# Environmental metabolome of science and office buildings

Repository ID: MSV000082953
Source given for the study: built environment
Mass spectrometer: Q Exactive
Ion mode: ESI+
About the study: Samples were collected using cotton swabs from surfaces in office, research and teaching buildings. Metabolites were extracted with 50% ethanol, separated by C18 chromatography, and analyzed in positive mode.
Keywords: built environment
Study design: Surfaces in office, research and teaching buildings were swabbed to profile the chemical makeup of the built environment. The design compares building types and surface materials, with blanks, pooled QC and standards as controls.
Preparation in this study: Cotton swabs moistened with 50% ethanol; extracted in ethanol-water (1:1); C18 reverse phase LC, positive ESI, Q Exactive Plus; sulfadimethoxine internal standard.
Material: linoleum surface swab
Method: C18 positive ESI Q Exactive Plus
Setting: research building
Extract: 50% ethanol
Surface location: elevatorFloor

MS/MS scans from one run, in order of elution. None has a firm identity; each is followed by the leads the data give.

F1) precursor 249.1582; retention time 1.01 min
Faint, up to 10%: 226.9550 226.9225 209.0782 167.1067 [C10H15O2+ loss of C2H7N2Na] 115.0752 [C6H11O2+ loss of C6H11N2Na] 111.0805 [C7H11O+ loss of C5H11N2NaO] 99.0440 [C5H7O2+ loss of C7H15N2Na] 91.0540 [C7H7+ loss of C5H15N2NaO2] 85.0648 [C5H9O+ loss of C7H13N2NaO]. Intense, over 30%: 249.1577 [precursor].
Ion formula probably C12H22N2NaO2+. Another ion of the same compound would help confirm this. Confidence 0.50.

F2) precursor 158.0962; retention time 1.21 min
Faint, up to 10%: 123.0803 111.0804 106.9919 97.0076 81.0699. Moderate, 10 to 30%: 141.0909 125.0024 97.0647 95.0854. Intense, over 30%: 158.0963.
No confident formula. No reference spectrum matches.

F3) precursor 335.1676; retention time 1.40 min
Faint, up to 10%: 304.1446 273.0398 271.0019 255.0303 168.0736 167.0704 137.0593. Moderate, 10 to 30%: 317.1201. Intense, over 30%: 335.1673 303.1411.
Losses from the precursor: CH4O to 303.1411. Tentative formulas, best first: C19H27O3S+ 0.22. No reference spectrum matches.

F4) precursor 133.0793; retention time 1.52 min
Faint, up to 10%: 133.0768 116.0707 105.0334 97.0284 91.0541 87.0441 69.0336. Moderate, 10 to 30%: 105.0697 86.0963 [C5H12N+ loss of HNS]. Intense, over 30%: 88.0214 [C3H6NS+ loss of C2H7N].
Ion formula probably C5H13N2S+. This spectrum alone may not be enough to confirm it. Confidence 0.84.
Chance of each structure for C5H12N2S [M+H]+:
- Tetramethylthiourea, CN(C)C(=S)N(C)C, p=0.52
- not listed, p=0.48

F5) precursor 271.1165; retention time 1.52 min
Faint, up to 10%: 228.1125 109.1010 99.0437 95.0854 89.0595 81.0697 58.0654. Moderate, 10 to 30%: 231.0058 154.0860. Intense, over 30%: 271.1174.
Losses from the precursor: C6H8O6 to 95.0854. By mass alone: 154.0860 C8H12NO2+, 109.1010 C8H13+, 99.0437 C5H7O2+, 95.0854 C7H11+, 89.0595 C4H9O2+, 81.0697 C6H9+, 58.0654 C3H8N+. Commonly read as 89.0595 (polyethylene glycol unit), though other structures fit. No confident formula. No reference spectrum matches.

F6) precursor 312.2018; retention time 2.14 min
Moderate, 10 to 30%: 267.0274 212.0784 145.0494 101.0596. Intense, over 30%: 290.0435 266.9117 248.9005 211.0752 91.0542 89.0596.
Ion formula probably C13H30NO7+. This scan alone may not settle the call.

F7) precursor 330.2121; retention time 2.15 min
Faint, up to 10%: 271.0260 263.1487 [C12H23O6+ loss of CH9NO2] 200.1028 133.0857 131.0702 [C6H11O3+ loss of C7H21NO5] 89.0596 [C4H9O2+]. Moderate, 10 to 30%: 289.0365 179.0001 175.0964 [C8H15O4+ loss of C5H17NO4]. Intense, over 30%: 87.0440 [C4H7O2+].
Ion formula probably C13H32NO8+. Another ion of the same compound would help confirm this. Confidence 0.59.

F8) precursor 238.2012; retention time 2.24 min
Moderate, 10 to 30%: 221.1165 163.0749 111.0805 [C7H11O+ loss of C4H17NO3] 109.0646 [C7H9O+ loss of C4H19NO3] 99.0439 [C5H7O2+ loss of C6H21NO2] 95.0490 [C6H7O+ loss of C5H21NO3] 59.0494 [C3H7O+ loss of C8H21NO3]. Intense, over 30%: 133.0859 105.0334 89.0596 [C4H9O2+ loss of C7H19NO2].
Ion formula probably C11H28NO4+. Confidence 0.63.

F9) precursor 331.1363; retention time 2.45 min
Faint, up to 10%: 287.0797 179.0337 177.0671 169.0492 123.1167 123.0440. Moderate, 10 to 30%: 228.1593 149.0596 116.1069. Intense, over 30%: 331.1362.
By mass alone: 123.1167 C9H15+, 123.0440 C7H7O2+, 116.1069 C6H14NO+. No confident formula. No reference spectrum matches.

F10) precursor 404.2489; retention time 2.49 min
Faint, up to 10%: 351.2007 [C16H31O8+ loss of 2 H2O + NH3] 207.1378 [C13H19O2+ loss of C3H19NO8] 85.0283 [C4H5O2+]. Moderate, 10 to 30%: 175.0964 [C8H15O4+] 133.0858 [C6H13O3+] 131.0702 [C6H11O3+] 123.1167 [C9H15+] 113.0596 [C6H9O2+] 89.0596 [C4H9O2+]. Intense, over 30%: 87.0440 [C4H7O2+].
Ion formula probably C16H38NO10+. Another ion of the same compound would help confirm this. Confidence 0.81.

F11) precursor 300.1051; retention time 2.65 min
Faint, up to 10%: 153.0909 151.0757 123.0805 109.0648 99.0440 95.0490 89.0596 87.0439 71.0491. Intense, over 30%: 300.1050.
By mass alone: 123.0805 C8H11O+, 109.0648 C7H9O+, 99.0440 C5H7O2+, 95.0490 C6H7O+, 89.0596 C4H9O2+, 87.0439 C4H7O2+, 71.0491 C4H7O+. Commonly read as 89.0596 (polyethylene glycol unit), though other structures fit. Tentative formulas, best first: C11H19NNaO7+ 0.33. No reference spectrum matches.

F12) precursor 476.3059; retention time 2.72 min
Faint, up to 10%: 175.0964 [C8H15O4+]. Moderate, 10 to 30%: 476.3066 [precursor] 395.2267 [C18H35O9+ loss of C2H11NO2] 219.1221 [C10H19O5+] 177.1120 [C8H17O4+] 131.0702 [C6H11O3+] 113.0596 [C6H9O2+]. Intense, over 30%: 133.0858 [C6H13O3+] 89.0596 [C4H9O2+] 87.0440 [C4H7O2+].
[M+NH4]+ of C20H42O11, probably decaethylene glycol, OCCOCCOCCOCCOCCOCCOCCOCCOCCOCCO. Likely class: Organooxygen compounds. Confidence 0.71.
Chance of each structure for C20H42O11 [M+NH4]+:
- decaethylene glycol, OCCOCCOCCOCCOCCOCCOCCOCCOCCOCCO, p=0.71
- COC(COCCOCCOCCOCCOCCOCCOCCOCCO)OC, p=0.03
- not listed, p=0.26

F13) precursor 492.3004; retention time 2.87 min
Faint, up to 10%: 439.2529 [C20H39O10+ loss of 2 H2O + NH3] 277.1219 175.0963 [C8H15O4+] 73.0284 [C3H5O2+]. Moderate, 10 to 30%: 295.1325 133.0858 [C6H13O3+] 131.0701 [C6H11O3+] 113.0596 [C6H9O2+] 89.0596 [C4H9O2+]. Intense, over 30%: 87.0440 [C4H7O2+].
[M+NH4]+ of C20H42O12; a weak lead is OCCOCCOCCOCCOCCOOCCOCCOCCOCCOCCO or something close to it. Likely class: Organooxygen compounds. Confidence 0.52.
Chance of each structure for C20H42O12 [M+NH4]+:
- OCCOCCOCCOCCOCCOOCCOCCOCCOCCOCCO, p=0.20
- not listed, p=0.80

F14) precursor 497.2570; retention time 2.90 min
Faint, up to 10%: 480.2492. Intense, over 30%: 497.2551 [precursor] 479.2455 [C20H40NaO11+ loss of H2O].
[M+Na]+ of C20H42O12; a weak lead is OCCOCCOCCOCCOCCOOCCOCCOCCOCCOCCO or something close to it. Likely class: Organooxygen compounds. Another ion of the same compound would help confirm this. Confidence 0.52.

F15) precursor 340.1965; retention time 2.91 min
Faint, up to 10%: 261.1330 [C12H21O6+ loss of C2H9NO2] 218.1101 133.0858 [C6H13O3+]. Moderate, 10 to 30%: 155.0701 [C8H11O3+ loss of C6H19NO5] 111.0440 [C6H7O2+] 103.0753 [C5H11O2+] 89.0596 [C4H9O2+] 59.0494 [C3H7O+]. Intense, over 30%: 217.1068 173.0807 [C8H13O4+ loss of C6H17NO4].
C14H30NO8+; most likely C14H26O8 as [M+NH4]+. No structure assigned. Confidence 0.95.
Chance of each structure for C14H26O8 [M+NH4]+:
- bis[2-(2-hydroxyethoxy)ethyl] hexanedioate, O=C(CCCCC(=O)OCCOCCO)OCCOCCO, p=0.46
- not listed, p=0.54

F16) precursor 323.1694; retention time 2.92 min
Faint, up to 10%: 261.1328 [C12H21O6+ loss of C2H6O2] 218.1100 199.0962 129.0544 [C6H9O3+ loss of C8H18O5] 101.0596 89.0595 [C4H9O2+]. Moderate, 10 to 30%: 111.0439 [C6H7O2+]. Intense, over 30%: 217.1067 [C10H17O5+ loss of C4H10O3] 173.0806 [C8H13O4+ loss of C6H14O4] 155.0699 [C8H11O3+ loss of C6H16O5].
[M+H]+ of C14H26O8, probably bis[2-(2-hydroxyethoxy)ethyl] hexanedioate, O=C(CCCCC(=O)OCCOCCO)OCCOCCO. Likely class: Fatty Acyls. Confidence 0.74.
Chance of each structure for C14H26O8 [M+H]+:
- bis[2-(2-hydroxyethoxy)ethyl] hexanedioate, O=C(CCCCC(=O)OCCOCCO)OCCOCCO, p=0.74
- not listed, p=0.26

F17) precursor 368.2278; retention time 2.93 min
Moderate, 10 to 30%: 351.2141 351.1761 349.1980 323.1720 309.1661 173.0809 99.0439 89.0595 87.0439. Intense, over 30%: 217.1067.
Ion formula probably C16H34NO8+. Another ion of the same compound would help confirm this.

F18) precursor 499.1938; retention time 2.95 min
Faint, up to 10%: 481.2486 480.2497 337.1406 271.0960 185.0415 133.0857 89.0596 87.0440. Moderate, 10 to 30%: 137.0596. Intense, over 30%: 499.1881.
Losses from the precursor: C6H10O5 to 337.1406. By mass alone: 137.0596 C8H9O2+, 133.0857 C6H13O3+, 89.0596 C4H9O2+, 87.0440 C4H7O2+. Commonly read as 133.0857 (polyethylene glycol unit), 89.0596 (polyethylene glycol unit), though other structures fit. No confident formula. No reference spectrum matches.

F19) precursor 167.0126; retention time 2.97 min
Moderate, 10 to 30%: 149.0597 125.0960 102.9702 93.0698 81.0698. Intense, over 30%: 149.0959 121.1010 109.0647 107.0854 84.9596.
Likely inorganic or metal-containing ion. This scan alone may not settle the call. Confidence 0.78.

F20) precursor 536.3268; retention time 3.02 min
Faint, up to 10%: 483.2788 [C22H43O11+ loss of 2 H2O + NH3] 181.0493 [C9H9O4+] 177.1121 [C8H17O4+] 175.0963 [C8H15O4+]. Moderate, 10 to 30%: 133.0858 [C6H13O3+] 131.0702 [C6H11O3+] 113.0596 [C6H9O2+]. Intense, over 30%: 195.1014 [C11H15O3+] 89.0596 [C4H9O2+] 87.0440 [C4H7O2+].
C22H50NO13+; most likely C22H46O13 as [M+NH4]+. No structure assigned. Confidence 0.82.

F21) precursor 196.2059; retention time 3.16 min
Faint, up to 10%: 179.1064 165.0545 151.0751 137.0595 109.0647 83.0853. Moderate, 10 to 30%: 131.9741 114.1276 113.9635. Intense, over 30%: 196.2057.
Ion formula probably C13H26N+. This spectrum alone may not be enough to confirm it.

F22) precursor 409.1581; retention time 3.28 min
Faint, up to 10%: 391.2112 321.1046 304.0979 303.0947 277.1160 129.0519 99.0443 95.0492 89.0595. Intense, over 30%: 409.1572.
Losses from the precursor: C5H8O4 to 277.1160. By mass alone: 99.0443 C5H7O2+, 95.0492 C6H7O+, 89.0595 C4H9O2+. No confident formula. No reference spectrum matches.

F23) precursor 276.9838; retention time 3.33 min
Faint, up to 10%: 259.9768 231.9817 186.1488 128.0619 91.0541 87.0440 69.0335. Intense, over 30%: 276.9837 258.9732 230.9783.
Likely inorganic or metal-containing ion. This scan alone may not settle the call. Confidence 0.78.

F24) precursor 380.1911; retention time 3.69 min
Faint, up to 10%: 235.1173 [C10H19O6+ loss of C6H11NO3] 218.1102 174.0841 129.0545 [C6H9O3+] 101.0597. Moderate, 10 to 30%: 345.1538 [C16H25O8+ loss of H2O + NH3] 155.0701 [C8H11O3+] 111.0439 [C6H7O2+]. Intense, over 30%: 217.1068 [C10H17O5+ loss of C6H13NO4] 173.0807 [C8H13O4+].
[M+NH4]+ of C16H26O9, probably O=C(O)CCCCC(=O)OCCOCCOC(=O)CCCCC(=O)O. Likely class: Carboxylic acids and derivatives. Confidence 0.78.
Chance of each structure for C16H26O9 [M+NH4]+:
- O=C(O)CCCCC(=O)OCCOCCOC(=O)CCCCC(=O)O, p=0.78
- not listed, p=0.22

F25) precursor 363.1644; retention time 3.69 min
Faint, up to 10%: 345.1536 243.1590 [C13H23O4+ loss of C3H4O5] 218.1102 174.0840 129.0544 [C6H9O3+] 101.0597 [C5H9O2+]. Moderate, 10 to 30%: 155.0701 [C8H11O3+] 111.0439 [C6H7O2+]. Intense, over 30%: 217.1068 [C10H17O5+ loss of C6H10O4] 173.0807 [C8H13O4+ loss of C8H14O5].
Tentatively O=C(O)CCCCC(=O)OCCOCCOC(=O)CCCCC(=O)O (C16H26O9, [M+H]+). Likely class: Carboxylic acids and derivatives. Confidence 0.57.
Chance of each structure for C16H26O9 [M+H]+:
- O=C(O)CCCCC(=O)OCCOCCOC(=O)CCCCC(=O)O, p=0.57
- not listed, p=0.43

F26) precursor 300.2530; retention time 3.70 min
Faint, up to 10%: 283.1535 95.0855 [C7H11+] 85.0648 [C5H9O+]. Moderate, 10 to 30%: 265.1433 223.1326 160.1331 [C8H18NO2+ loss of C9H16O] 143.1066 [C8H15O2+ loss of C9H19NO] 76.0393 [C2H6NO2+]. Intense, over 30%: 300.2530 [precursor] 200.1644 [C11H22NO2+ loss of C6H12O].
Ion formula probably C17H34NO3+. Confidence 0.83.

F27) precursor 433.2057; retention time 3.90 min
Faint, up to 10%: 389.1800 [C18H29O9+ loss of C2H4O] 156.0734 129.0544 [C6H9O3+] 127.0752 [C7H11O2+] 83.0490 [C5H7O+]. Moderate, 10 to 30%: 217.1067 [C10H17O5+] 173.0807 [C8H13O4+] 111.0439 [C6H7O2+]. Intense, over 30%: 433.2056 [precursor] 155.0700 [C8H11O3+].
[M+H]+ of C20H32O10; a weak lead is 1,4,7,14,17,20-hexaoxacyclohexacosane-8,13,21,26-tetrone, O=C1CCCCC(=O)OCCOCCOC(=O)CCCCC(=O)OCCOCCO1 or something close to it. Confidence 0.52.
Chance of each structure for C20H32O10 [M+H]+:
- 1,4,7,14,17,20-hexaoxacyclohexacosane-8,13,21,26-tetrone, O=C1CCCCC(=O)OCCOCCOC(=O)CCCCC(=O)OCCOCCO1, p=0.39
- not listed, p=0.61

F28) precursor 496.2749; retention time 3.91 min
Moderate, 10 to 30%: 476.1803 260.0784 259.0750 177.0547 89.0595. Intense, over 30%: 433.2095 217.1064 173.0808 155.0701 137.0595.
By mass alone: 173.0808 C8H13O4+, 155.0701 C8H11O3+, 89.0595 C4H9O2+. Commonly read as 89.0595 (polyethylene glycol unit), though other structures fit. No confident formula. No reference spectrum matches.

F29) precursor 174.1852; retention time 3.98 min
Faint, up to 10%: 156.1745 [C10H22N+ loss of H2O] 147.1167 105.0698 87.0440 83.0854 [C6H11+ loss of C4H13NO] 62.0602 [C2H8NO+ loss of C8H16]. Moderate, 10 to 30%: 133.1011 119.0854. Intense, over 30%: 174.1851 [precursor] 58.0654 [C3H8N+ loss of C7H16O].
C10H24NO+; most likely C10H23NO as [M+H]+. No structure assigned. Confidence 0.81.

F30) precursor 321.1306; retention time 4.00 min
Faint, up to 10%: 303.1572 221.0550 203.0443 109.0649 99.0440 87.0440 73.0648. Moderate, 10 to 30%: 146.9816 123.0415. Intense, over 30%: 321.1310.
Ion formula probably C15H22NaO6+.

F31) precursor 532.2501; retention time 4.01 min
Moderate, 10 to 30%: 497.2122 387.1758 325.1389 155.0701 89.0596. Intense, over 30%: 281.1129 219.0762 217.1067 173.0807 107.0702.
Losses from the precursor: H2O + NH3 to 497.2122. By mass alone: 173.0807 C8H13O4+, 155.0701 C8H11O3+, 107.0702 C4H11O3+, 89.0596 C4H9O2+. Commonly read as 89.0596 (polyethylene glycol unit), though other structures fit. Tentative formulas, best first: C23H38N3O11+ 0.37. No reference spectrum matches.

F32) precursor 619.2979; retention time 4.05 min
Faint, up to 10%: 322.1467 221.0547 [C6H15NaO5P+] 203.0442. Moderate, 10 to 30%: 146.9816. Intense, over 30%: 321.1432 [C12H27NaO6P+].
Ion formula probably C24H54NaO12P2+. Confidence 0.86.

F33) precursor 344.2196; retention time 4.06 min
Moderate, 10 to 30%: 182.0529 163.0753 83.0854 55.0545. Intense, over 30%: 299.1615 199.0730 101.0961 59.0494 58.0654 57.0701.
Losses from the precursor: C2H7N to 299.1615. By mass alone: 101.0961 C6H13O+, 83.0854 C6H11+, 59.0494 C3H7O+, 58.0654 C3H8N+, 57.0701 C4H9+, 55.0545 C4H7+. No confident formula. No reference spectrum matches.

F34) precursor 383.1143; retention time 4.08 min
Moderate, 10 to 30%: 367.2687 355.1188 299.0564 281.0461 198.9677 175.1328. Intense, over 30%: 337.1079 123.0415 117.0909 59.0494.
Losses from the precursor: CO to 355.1188, CH2O2 to 337.1079. By mass alone: 117.0909 C6H13O2+, 59.0494 C3H7O+. No confident formula. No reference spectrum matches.
